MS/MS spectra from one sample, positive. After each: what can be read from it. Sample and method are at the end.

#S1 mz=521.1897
>33%: 272.0893 [C13H15NNaO4+]
8-33%: 201.0551 [C12H9O3+] / 161.0212 [C7H6NaO3+] / 106.0626 [C5H9NNa+]
<8%: 219.0658 [C12H11O4+] / 381.9933 / 120.9964 / 521.1833 / 220.1421 / 100.8501
Result: Composition C26H30N2NaO8+; not identified further. A better scan would help confirm this. Confidence 0.92. Eluted at 2.6 min.

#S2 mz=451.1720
>33%: 271.1079 [C15H15N2O3+ loss of C6H12O6] / 299.1028 [C16H15N2O4+ loss of C5H12O5] / 359.1244 [C18H19N2O6+ loss of C3H8O3] / 313.1183 [C17H17N2O4+ loss of C4H10O5] / 419.1456 [C20H23N2O8+ loss of CH4O] / 253.0975 [C15H13N2O2+ loss of C6H14O7] / 387.1201 [C19H19N2O7+ loss of C2H8O2] / 136.0759 [C8H10NO+] / 331.1292 [C17H19N2O5+ loss of C4H8O4] / 281.0921
Result: Likely formula C21H26N2O9 ([M+H]+, ion C21H27N2O9+). Confidence 0.85. Eluted at 2.6 min.

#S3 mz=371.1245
>33%: 136.0759 [C8H10NO+] / 357.1094 [C18H17N2O6+ loss of CH2] / 371.1248 [C19H19N2O6+ precursor] / 220.0610 [C11H10NO4+ loss of C8H9NO2] / 339.0984 [C18H15N2O5+ loss of CH4O] / 209.1540 / 108.0809 [C7H10N+]
8-33%: 343.1299 [C18H19N2O5+ loss of CO] / 122.0603 [C7H8NO+] / 94.0653 [C6H8N+]
Result: Ion formula probably C19H19N2O6+. Confidence 0.61. Eluted at 2.6 min.

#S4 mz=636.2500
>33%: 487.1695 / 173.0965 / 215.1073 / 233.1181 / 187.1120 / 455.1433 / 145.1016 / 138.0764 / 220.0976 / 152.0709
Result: Ranked ion formulas (unconfirmed): C27H42NO16+ 0.77. If right, neutral C27H38O16, [M+NH4]+. Under C27H42NO16+: fragment formulas: 233.1181 C14H17O3+, 220.0976 C12H14NO3+, 215.1073 C14H15O2+, 187.1120 C13H15O+, 173.0965 C12H13O+, 152.0709 C8H10NO2+, 145.1016 C11H13+. Eluted at 2.8 min.

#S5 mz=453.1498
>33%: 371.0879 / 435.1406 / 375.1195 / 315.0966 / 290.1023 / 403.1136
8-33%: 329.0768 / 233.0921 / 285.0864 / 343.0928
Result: Ranked ion formulas (unconfirmed): C20H25N2O10+ 0.33. Eluted at 2.6 min.

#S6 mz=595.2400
>33%: 193.0498 [C10H9O4+]
8-33%: 161.0238 [C9H5O3+] / 133.0286 [C8H5O2+]
<8%: 595.2319
Result: Ion formula probably C29H39O13+. Confidence 0.77. Eluted at 2.7 min.

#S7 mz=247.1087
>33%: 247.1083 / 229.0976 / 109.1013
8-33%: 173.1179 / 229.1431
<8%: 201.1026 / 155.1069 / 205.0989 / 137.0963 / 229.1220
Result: Likely formula C13H14N2O3 ([M+H]+, ion C13H15N2O3+). Eluted at 2.7 min.

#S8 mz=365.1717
>33%: 194.0815 [C10H12NO3+ loss of C8H13NO3] / 212.0921 [C10H14NO4+ loss of C8H11NO2]
8-33%: 166.0869 [C9H12NO2+ loss of C9H13NO4] / 152.0705 [C8H10NO2+] / 255.1127 [C15H15N2O2+ loss of C3H10O4]
<8%: 301.1176 [C16H17N2O4+ loss of C2H8O2]
Result: Ion formula probably C18H25N2O6+. Confidence 0.84. Eluted at 2.5 min.

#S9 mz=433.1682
>33%: 389.1790 [C16H30NaO9+ loss of CO2] / 433.1680 [C17H30NaO11+ precursor]
8-33%: 347.1683 [C14H28NaO8+ loss of C3H2O3] / 283.0601 / 313.0708 / 185.1151 [C8H18NaO3+] / 337.0709
<8%: 213.1097 [C9H18NaO4+] / 367.0826 / 379.0815
Result: Ion formula probably C17H30NaO11+. Confidence 0.61. Eluted at 2.6 min.

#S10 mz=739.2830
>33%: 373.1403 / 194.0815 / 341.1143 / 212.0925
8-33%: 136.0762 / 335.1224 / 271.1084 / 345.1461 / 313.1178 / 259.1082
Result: Low-mass fragments fit 136.0762 C8H10NO+. Eluted at 2.6 min.

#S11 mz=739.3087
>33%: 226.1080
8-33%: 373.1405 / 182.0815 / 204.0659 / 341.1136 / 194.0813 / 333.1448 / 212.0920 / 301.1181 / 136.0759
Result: Low-mass fragments fit 136.0759 C8H10NO+. Eluted at 2.7 min.

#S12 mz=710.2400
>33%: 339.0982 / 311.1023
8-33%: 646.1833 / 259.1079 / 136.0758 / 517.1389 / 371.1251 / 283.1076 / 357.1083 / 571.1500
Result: Low-mass fragments fit 136.0758 C8H10NO+. Eluted at 2.5 min.

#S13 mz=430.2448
>33%: 216.1237 [C10H18NO4+]
8-33%: 430.2465 [C21H36NO8+ precursor] / 159.0657 [C7H11O4+ (piece *CCOC(=O)CCC(=O)OC)] / 123.1171 [C9H15+] / 115.0393 [C5H7O3+ (piece *C(=O)CCC(=O)OC)] / 81.0703 [C6H9+]
<8%: 99.0442 [C5H7O2+] / 102.0915 [C5H12NO+] / 84.0810 [C5H10N+ tetrahydropyridinium (piperidine type)]
Result: Likely COC(=O)CCC(=O)OCCN1C(C)(C)CC(OC(=O)CCC(=O)OC)CC1(C)C (C21H35NO8, [M+H]+). Class: Carboxylic acids and derivatives. Confidence 0.77. Eluted at 2.6 min.
Structure candidates for C21H35NO8 [M+H]+, most likely first: COC(=O)CCC(=O)OCCN1C(C)(C)CC(OC(=O)CCC(=O)OC)CC1(C)C: 77% | something else: 23%

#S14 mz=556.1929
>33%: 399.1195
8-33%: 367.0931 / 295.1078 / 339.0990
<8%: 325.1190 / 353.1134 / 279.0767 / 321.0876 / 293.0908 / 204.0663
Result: Ranked ion formulas (unconfirmed): C27H30N3O10+ 0.10. Eluted at 2.7 min.

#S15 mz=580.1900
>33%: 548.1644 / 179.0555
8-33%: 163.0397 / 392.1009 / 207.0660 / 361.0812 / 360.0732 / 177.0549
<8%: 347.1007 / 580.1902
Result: Neutral losses: CH4O to 548.1644. Eluted at 2.5 min.

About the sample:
Sample origin: Cucumis melo (melon)
Instrument: Q Exactive
Run details: material: leaves; treatment: co-inoculation Pseudomonas chlororaphis 1606 + Bacillus subtilis 3610; time: 5 days
Dataset: bacterized leaves
Repository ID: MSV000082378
